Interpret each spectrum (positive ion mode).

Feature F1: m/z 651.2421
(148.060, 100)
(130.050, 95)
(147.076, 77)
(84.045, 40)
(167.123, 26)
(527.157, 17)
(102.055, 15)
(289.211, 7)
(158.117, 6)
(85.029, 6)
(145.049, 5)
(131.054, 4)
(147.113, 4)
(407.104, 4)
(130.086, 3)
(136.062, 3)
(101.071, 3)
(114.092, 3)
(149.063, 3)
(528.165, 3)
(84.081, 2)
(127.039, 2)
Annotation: Low-mass fragments fit 102.055 C4H8NO2+, 85.029 C4H5O2+, 84.045 C4H6NO+. Eluted at 0.4 min.

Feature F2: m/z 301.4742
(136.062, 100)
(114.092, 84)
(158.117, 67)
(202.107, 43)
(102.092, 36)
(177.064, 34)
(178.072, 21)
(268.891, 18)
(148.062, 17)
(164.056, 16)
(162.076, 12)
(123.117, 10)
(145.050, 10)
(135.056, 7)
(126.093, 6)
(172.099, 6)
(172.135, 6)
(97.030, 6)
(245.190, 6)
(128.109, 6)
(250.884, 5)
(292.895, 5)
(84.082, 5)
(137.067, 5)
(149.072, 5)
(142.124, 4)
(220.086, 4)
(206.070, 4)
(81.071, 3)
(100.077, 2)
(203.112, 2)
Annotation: No annotation. Eluted at 0.6 min.

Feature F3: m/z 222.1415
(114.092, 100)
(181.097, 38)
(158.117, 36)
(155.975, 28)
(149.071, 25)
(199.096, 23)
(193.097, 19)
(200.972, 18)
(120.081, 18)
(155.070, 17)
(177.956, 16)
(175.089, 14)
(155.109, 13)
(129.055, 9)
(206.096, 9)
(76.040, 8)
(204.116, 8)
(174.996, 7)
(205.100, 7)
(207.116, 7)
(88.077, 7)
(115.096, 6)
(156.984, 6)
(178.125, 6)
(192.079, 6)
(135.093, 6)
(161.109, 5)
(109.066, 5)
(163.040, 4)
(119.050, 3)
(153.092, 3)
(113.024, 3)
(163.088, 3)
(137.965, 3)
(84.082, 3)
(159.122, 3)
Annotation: Not annotated. Eluted at 0.6 min.

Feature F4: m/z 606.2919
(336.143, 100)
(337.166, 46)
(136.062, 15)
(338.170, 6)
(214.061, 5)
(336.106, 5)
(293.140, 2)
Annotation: Formula candidates: C31H44NO11+, score 0.15. Eluted at 1.6 min.

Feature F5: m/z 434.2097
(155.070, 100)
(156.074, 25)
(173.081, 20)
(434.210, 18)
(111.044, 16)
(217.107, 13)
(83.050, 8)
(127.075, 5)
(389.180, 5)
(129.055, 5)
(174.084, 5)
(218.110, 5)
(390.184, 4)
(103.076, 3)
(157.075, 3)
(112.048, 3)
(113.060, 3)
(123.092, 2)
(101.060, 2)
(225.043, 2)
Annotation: [M+H]+ of C20H32O10; best candidate, uncertain: 1,4,7,14,17,20-hexaoxacyclohexacosane-8,13,21,26-tetrone, O=C1CCCCC(=O)OCCOCCOC(=O)CCCCC(=O)OCCOCCO1. The selected precursor is its M+1 isotope peak. (p = 0.60). Eluted at 7.9 min.

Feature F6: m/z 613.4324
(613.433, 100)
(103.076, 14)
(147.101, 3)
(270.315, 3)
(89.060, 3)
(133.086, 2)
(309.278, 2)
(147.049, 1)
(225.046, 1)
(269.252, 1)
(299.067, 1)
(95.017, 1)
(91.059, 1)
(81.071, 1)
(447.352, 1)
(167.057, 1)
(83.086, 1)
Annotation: Ion C32H62NaO9+, likely [M+Na]+ of C32H62O9; structure open. (p = 0.73). Eluted at 9.6 min.
Peak formulas, by exact mass: 81.071 C6H9+ | 83.086 C6H11+ | 103.076 C5H11O2+ | 147.101 C7H15O3+ | 613.433 C32H62NaO9+ precursor

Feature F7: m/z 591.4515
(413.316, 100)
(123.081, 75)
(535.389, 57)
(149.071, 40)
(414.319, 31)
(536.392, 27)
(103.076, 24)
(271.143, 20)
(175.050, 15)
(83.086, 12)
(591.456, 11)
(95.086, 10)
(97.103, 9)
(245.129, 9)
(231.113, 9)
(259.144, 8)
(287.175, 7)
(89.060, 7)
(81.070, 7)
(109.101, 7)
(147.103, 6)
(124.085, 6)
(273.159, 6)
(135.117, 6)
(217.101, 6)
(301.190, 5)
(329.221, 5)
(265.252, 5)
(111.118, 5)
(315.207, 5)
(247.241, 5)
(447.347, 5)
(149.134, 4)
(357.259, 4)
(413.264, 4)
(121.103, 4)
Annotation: Ion C38H59N2O3+, likely [M+H]+ of C38H58N2O3; structure open. (p = 0.74). Eluted at 9.6 min.
Peak formulas, by exact mass: 81.070 C6H9+ | 83.086 C6H11+ | 95.086 C7H11+ | 97.103 C7H13+ | 103.076 C5H11O2+ | 109.101 C8H13+ | 111.118 C8H15+ | 123.081 C8H11O+ | 135.117 C10H15+ | 147.103 C7H15O3+ | 149.071 C8H9N2O+ | 149.134 C11H17+ | 175.050 C9H7N2O2+ | 217.101 C17H13+ | 231.113 C13H15N2O2+ | 245.129 C14H17N2O2+ | 247.241 C18H31+ | 259.144 C15H19N2O2+ | 265.252 C18H33O+ | 271.143 C16H19N2O2+ | 273.159 C16H21N2O2+ | 287.175 C17H23N2O2+ | 301.190 C18H25N2O2+ | 315.207 C19H27N2O2+ | 329.221 C20H29N2O2+ | 357.259 C27H33+ | 413.316 C26H41N2O2+ (loss of C12H18O) | 535.389 C34H51N2O3+ (loss of C4H8) | 591.456 C38H59N2O3+ precursor

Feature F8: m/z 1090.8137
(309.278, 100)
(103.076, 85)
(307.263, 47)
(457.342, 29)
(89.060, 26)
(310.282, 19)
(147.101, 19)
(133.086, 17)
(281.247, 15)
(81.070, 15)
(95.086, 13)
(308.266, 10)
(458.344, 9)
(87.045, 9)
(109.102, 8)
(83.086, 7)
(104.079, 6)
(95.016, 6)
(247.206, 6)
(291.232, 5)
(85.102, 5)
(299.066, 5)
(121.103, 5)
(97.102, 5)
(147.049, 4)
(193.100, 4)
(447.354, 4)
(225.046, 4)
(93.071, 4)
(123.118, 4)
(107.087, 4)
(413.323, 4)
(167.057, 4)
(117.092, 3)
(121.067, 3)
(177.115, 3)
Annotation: Low-mass fragments fit 109.102 C8H13+, 95.086 C7H11+, 89.060 C4H9O2+, 87.045 C4H7O2+, 85.102 C6H13+, 83.086 C6H11+, 81.070 C6H9+. Eluted at 10.0 min.

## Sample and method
Organism or sample type: Homo sapiens
MS platform: Q Exactive
Study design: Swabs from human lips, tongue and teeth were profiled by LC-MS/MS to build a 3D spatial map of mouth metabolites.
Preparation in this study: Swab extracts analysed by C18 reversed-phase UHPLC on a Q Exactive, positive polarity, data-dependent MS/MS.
Material: mouth swab
Method: C18 RP-UHPLC, Q Exactive, positive mode
Title: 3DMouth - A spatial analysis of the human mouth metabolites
Tags: Human, Swab, Mouth, Teeth
MassIVE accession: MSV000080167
